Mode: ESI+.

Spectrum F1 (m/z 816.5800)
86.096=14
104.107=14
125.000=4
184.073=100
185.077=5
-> Best ion formula, uncertain: C44H83NO10P+. Likely class: Glycerophospholipids. Confidence 0.81. RT = 5.2 min.
Assigned peaks: 86.096 = C5H12N+ | 104.107 = C5H14NO+ | 125.000 = C2H6O4P+ | 184.073 = C5H15NO4P+

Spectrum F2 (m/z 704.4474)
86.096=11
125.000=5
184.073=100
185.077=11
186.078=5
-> A weak lead: PC 28:3;O2, C36H66NO10P, [M+H]+. Confidence 0.65. RT = 5.3 min.
Assigned peaks: 86.096 = C5H12N+ | 125.000 = C2H6O4P+ | 184.073 = C5H15NO4P+

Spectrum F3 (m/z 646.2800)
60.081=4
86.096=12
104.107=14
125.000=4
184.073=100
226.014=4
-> By mass alone: 104.107 C5H14NO+, 86.096 C5H12N+. RT = 5.4 min

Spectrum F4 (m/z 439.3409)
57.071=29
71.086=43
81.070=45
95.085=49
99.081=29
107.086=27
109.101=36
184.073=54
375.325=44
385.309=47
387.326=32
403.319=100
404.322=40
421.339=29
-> Precursor loses 2 H2O to 403.319, 3 H2O to 385.309, CH2O2 + H2O to 375.325. By mass alone: 109.101 C8H13+, 107.086 C8H11+, 99.081 C6H11O+, 95.085 C7H11+, 81.070 C6H9+, 71.086 C5H11+, 57.071 C4H9+. RT = 5.4 min

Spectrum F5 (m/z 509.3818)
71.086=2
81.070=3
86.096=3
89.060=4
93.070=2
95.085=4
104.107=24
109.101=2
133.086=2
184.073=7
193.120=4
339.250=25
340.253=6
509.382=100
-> By mass alone: 109.101 C8H13+, 104.107 C5H14NO+, 95.085 C7H11+, 93.070 C7H9+, 89.060 C4H9O2+, 86.096 C5H12N+, 81.070 C6H9+, 71.086 C5H11+. RT = 5.5 min

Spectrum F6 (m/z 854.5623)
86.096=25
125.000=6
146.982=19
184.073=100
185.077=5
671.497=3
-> Best ion formula, uncertain: C48H82NNaO8P+. Another ion of the same compound would help confirm this. Confidence 0.75. RT = 5.5 min.
Assigned peaks: 86.096 = C5H12N+ | 146.982 = C2H5NaO4P+

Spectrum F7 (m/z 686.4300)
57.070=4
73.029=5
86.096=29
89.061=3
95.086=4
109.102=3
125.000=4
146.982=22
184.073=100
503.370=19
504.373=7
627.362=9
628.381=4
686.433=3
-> By mass alone: 86.096 C5H12N+, 73.029 C3H5O2+. RT = 5.6 min

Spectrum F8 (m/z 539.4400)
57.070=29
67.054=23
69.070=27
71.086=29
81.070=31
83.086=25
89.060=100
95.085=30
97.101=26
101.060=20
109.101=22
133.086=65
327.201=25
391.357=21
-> By mass alone: 109.101 C8H13+, 97.101 C7H13+, 95.085 C7H11+, 89.060 C4H9O2+, 83.086 C6H11+, 81.070 C6H9+, 71.086 C5H11+, 69.070 C5H9+, 67.054 C5H7+, 57.070 C4H9+. RT = 5.6 min

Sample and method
Organism: Homo sapiens
Mass spectrometer: Q Exactive
Study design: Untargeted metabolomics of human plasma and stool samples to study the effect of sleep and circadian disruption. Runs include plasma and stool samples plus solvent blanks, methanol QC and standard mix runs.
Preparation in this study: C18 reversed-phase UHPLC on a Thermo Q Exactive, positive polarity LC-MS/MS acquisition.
Material: blood plasma
Method: C18 RP-UHPLC, positive mode, Q Exactive
Study: ONR HumanStudy
Keywords: Sleep
